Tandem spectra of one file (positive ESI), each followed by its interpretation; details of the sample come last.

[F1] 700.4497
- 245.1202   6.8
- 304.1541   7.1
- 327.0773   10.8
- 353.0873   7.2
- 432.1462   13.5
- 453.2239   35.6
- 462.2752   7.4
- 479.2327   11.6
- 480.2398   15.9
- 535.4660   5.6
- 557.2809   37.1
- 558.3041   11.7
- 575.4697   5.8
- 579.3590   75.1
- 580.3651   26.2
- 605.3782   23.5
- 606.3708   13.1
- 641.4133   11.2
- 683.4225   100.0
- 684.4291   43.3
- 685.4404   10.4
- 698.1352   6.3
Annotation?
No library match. No confident formula. Losses from the precursor: NH3 to 683.4225. Retention 11.2 min.

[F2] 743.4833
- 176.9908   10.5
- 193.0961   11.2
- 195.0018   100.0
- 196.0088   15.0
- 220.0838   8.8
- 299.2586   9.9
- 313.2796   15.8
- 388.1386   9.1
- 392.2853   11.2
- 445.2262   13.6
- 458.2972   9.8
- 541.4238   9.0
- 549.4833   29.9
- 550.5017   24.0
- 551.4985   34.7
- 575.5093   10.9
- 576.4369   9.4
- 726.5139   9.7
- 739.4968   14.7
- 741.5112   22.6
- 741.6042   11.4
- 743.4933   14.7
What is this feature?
Best ion formula, uncertain: C38H73NaO10P+. Retention 10.7 min.
Peaks:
195.0018: C3H9NaO6P+
299.2586: C18H35O3+
549.4833: C33H66NaO4+
551.4985: C33H68NaO4+

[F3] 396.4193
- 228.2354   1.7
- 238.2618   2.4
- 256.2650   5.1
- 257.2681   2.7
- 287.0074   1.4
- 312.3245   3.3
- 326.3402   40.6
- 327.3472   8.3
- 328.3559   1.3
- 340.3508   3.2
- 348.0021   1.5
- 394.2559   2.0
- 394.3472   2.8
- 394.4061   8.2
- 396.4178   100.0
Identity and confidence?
Best ion formula, uncertain: C26H54NO+. A better scan would help confirm this. Retention 10.7 min.
Peaks:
312.3245: C20H42NO+ (C6H12 lost)
326.3402: C21H44NO+ (C5H10 lost)
396.4178: precursor

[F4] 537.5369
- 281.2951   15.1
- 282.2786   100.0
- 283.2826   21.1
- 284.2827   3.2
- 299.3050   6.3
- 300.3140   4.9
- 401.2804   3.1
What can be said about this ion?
[M+H]+ of C34H68N2O2; a weak lead is N-[2-(hexadecanoylamino)ethyl]hexadecanamide, CCCCCCCCCCCCCCCC(=O)NCCNC(=O)CCCCCCCCCCCCCCC or something close to it. Class: Fatty Acyls. Retention 11.3 min.
Peaks:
281.2951: C18H37N2+
282.2786: C18H36NO+
299.3050: C18H39N2O+
Structure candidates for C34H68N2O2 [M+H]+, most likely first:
N-[2-(hexadecanoylamino)ethyl]hexadecanamide, CCCCCCCCCCCCCCCC(=O)NCCNC(=O)CCCCCCCCCCCCCCC: 67%
none of these: 33%

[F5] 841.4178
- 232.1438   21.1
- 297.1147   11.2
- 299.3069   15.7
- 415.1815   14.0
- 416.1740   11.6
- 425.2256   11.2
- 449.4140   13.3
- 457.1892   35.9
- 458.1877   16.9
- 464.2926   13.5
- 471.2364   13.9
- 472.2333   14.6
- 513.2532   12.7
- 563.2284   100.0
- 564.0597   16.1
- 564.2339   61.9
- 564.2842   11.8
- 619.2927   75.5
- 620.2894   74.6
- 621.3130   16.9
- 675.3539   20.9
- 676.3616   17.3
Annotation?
Best ion formula, uncertain: C49H61O12+. A better scan would help confirm this. Retention 10.8 min.

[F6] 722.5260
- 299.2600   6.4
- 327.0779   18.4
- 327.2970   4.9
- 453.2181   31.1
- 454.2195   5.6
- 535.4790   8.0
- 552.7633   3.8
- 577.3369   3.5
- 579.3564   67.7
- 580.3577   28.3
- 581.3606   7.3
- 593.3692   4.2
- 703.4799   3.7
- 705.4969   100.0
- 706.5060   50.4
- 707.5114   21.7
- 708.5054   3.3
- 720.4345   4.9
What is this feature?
Best ion formula, uncertain: C45H73NO4P+. Another ion of the same compound would help confirm this. Retention 11.2 min.
Peaks:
327.0779: C18H16O4P+
453.2181: C27H34O4P+
579.3564: C36H52O4P+
705.4969: C45H70O4P+ (NH3 lost)
706.5060: C45H71O4P+•

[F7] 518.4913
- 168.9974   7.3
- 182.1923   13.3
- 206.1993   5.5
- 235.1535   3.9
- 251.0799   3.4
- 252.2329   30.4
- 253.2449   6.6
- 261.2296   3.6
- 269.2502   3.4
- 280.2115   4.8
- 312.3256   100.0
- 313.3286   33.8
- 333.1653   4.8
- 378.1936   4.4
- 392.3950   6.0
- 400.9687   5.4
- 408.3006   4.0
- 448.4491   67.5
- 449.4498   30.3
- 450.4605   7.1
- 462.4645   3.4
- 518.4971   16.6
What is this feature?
Best ion formula, uncertain: C34H64NO2+. A better scan would help confirm this. Retention 10.7 min.
Peaks:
252.2329: C16H30NO+
312.3256: C20H42NO+
448.4491: C30H58NO+ (C4H6O lost)
518.4971: precursor

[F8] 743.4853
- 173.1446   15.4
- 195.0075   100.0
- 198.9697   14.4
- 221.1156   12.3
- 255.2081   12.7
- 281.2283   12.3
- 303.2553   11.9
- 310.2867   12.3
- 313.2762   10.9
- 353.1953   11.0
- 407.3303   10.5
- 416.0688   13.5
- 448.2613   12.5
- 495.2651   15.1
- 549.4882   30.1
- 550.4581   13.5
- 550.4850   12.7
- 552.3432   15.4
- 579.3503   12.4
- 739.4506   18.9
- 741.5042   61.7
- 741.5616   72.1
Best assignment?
Best ion formula, uncertain: C38H73NaO10P+. Retention 11.5 min.
Peaks:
221.1156: C11H18NaO3+
353.1953: C19H29O6+
407.3303: C29H43O+
549.4882: C35H65O4+

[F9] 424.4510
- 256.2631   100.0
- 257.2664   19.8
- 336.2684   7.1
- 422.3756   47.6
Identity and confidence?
[M+H]+ of C28H57NO; a weak lead is N-dodecylhexadecanamide, CCCCCCCCCCCCCCCC(=O)NCCCCCCCCCCCC or something close to it. A better scan would help confirm this. Retention 10.7 min.
Peaks:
256.2631: C16H34NO+
Structure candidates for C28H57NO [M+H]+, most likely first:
N-dodecylhexadecanamide, CCCCCCCCCCCCCCCC(=O)NCCCCCCCCCCCC: 66%
none of these: 34%

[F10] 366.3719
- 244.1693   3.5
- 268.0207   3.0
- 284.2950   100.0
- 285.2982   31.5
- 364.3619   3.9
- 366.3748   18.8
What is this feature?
[M+H]+ of C24H47NO; a weak lead is N-cyclohexyloctadecanamide, CCCCCCCCCCCCCCCCCC(=O)NC1CCCCC1 or something close to it. Retention 10.7 min.
Peaks:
284.2950: C18H38NO+ (C6H10 lost)
366.3748: precursor
Structure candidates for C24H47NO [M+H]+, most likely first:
N-cyclohexyloctadecanamide, CCCCCCCCCCCCCCCCCC(=O)NC1CCCCC1: 66%
none of these: 34%

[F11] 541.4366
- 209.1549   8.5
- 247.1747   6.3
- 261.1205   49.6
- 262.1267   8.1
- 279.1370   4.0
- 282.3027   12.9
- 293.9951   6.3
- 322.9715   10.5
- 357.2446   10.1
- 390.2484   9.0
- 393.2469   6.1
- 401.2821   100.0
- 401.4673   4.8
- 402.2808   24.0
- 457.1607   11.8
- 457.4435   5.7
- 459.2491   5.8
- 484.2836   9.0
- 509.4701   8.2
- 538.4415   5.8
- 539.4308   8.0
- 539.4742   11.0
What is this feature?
Best ion formula, uncertain: C30H63NaO4P+. A better scan would help confirm this. Retention 11.1 min.

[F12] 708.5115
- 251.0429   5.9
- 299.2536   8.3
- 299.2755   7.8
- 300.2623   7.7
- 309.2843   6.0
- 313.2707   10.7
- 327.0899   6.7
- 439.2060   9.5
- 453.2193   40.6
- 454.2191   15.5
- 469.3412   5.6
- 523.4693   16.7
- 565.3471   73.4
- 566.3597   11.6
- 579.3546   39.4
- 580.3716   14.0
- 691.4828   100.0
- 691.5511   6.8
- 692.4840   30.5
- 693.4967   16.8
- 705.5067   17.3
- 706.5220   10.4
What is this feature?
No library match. Ranked ion formulas (unconfirmed): C37H71N3NaO8+, score 0.98. If right, neutral C37H71N3O8, [M+Na]+. If C37H71N3NaO8+: fragments: 691.4828 C37H68N2NaO8+, 565.3471 C28H50N2NaO8+, 453.2193 C20H34N2NaO8+, 439.2060 C19H32N2NaO8+. Losses from the precursor: NH3 to 691.4828. Retention 10.9 min.

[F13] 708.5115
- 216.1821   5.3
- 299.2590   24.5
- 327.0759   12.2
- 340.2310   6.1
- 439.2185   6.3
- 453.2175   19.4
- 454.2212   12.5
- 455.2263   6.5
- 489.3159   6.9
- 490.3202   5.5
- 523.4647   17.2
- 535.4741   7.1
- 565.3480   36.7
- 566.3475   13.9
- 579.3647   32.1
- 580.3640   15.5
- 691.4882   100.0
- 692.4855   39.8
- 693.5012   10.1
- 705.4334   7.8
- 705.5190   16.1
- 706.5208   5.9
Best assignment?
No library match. Ranked ion formulas (unconfirmed): C39H70N3O8+, score 0.20. Retention 10.9 min.

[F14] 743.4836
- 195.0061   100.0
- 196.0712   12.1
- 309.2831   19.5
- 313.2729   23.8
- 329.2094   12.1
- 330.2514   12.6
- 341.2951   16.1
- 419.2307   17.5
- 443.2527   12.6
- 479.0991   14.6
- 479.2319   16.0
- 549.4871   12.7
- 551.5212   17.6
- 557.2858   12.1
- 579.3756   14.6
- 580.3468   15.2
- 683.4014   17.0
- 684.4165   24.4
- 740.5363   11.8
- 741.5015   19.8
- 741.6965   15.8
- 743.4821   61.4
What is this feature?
C38H73NaO10P+; most likely C38H73O10P as [M+Na]+. No structure assigned. Class: Glycerophospholipids. Retention 11.2 min.
Peaks:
195.0061: C5H8O6P+
313.2729: C19H37O3+
443.2527: C21H41NaO6P+
557.2858: C26H47NaO9P+
579.3756: C31H57NaO6P+
743.4821: precursor

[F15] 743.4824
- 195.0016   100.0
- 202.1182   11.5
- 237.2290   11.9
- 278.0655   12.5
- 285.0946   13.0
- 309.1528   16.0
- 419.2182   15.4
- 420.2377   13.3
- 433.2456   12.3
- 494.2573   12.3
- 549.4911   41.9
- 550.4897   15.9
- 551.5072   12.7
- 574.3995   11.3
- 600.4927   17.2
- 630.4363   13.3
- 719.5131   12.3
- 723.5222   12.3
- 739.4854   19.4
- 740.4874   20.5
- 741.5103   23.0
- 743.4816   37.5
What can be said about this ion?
Best ion formula, uncertain: C38H73NaO10P+. A better scan would help confirm this. Retention 10.7 min.

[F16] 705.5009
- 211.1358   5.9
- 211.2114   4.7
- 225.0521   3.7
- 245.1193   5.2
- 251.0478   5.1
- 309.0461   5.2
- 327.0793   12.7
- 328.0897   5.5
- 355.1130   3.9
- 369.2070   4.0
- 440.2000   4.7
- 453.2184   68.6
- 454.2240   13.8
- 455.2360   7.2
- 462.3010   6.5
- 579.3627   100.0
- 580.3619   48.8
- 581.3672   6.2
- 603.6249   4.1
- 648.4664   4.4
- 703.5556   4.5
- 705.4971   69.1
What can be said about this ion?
Best ion formula, uncertain: C45H70O4P+. A better scan would help confirm this. Retention 11.3 min.

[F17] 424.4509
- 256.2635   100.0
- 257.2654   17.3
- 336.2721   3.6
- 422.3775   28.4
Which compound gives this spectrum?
C28H58NO+; most likely C28H57NO as [M+H]+. No structure assigned. Retention 10.7 min.
Peaks:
256.2635: C16H34NO+
Structure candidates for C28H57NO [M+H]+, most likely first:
N-dodecylhexadecanamide, CCCCCCCCCCCCCCCC(=O)NCCCCCCCCCCCC: 21%
none of these: 79%

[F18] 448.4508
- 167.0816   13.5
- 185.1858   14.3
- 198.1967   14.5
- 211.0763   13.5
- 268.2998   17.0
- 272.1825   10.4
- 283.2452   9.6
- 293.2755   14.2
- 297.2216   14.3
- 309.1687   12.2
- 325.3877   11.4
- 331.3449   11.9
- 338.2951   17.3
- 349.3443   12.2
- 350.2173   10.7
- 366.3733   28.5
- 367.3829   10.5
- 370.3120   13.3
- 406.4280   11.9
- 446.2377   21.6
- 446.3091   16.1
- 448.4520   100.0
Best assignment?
Best ion formula, uncertain: C30H58NO+. Retention 10.9 min.

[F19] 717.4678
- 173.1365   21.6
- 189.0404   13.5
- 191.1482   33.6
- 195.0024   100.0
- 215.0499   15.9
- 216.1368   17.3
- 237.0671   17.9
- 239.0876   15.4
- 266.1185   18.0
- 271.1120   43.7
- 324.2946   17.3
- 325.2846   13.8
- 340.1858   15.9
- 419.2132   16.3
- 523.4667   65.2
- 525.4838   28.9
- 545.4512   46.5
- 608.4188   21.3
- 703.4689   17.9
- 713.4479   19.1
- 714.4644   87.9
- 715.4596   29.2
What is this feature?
Best ion formula, uncertain: C36H71NaO10P+. Retention 11.0 min.

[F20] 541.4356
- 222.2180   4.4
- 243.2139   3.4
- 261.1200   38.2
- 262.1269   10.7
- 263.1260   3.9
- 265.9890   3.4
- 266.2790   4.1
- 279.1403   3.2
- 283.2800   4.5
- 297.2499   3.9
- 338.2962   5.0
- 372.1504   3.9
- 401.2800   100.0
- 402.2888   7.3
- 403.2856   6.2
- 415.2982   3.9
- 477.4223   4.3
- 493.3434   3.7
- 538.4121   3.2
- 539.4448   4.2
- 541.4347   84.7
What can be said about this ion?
Best ion formula, uncertain: C30H63NaO4P+. A better scan would help confirm this. Retention 11.2 min.
Peaks:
401.2800: C20H43NaO4P+
541.4347: precursor

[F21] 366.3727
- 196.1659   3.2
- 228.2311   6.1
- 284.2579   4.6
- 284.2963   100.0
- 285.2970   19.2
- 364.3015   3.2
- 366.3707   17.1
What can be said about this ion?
The ion is C24H48NO+. A better scan would help confirm this. Retention 10.6 min.

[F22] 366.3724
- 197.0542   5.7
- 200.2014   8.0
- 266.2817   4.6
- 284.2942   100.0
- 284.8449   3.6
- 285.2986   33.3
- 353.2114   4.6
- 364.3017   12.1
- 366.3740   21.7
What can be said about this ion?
C24H48NO+; most likely C24H47NO as [M+H]+. No structure assigned. Retention 10.6 min.
Peaks:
200.2014: C12H26NO+
284.2942: C18H38NO+ (C6H10 lost)
366.3740: precursor
Structure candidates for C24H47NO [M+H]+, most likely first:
N-cyclohexyloctadecanamide, CCCCCCCCCCCCCCCCCC(=O)NC1CCCCC1: 29%
none of these: 71%

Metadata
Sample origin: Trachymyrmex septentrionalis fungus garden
Mass spectrometer: maXis
Extract: dichloromethane/methanol
Material: fungus garden
Method: C18 reversed phase, ESI, maXis Q-TOF
Data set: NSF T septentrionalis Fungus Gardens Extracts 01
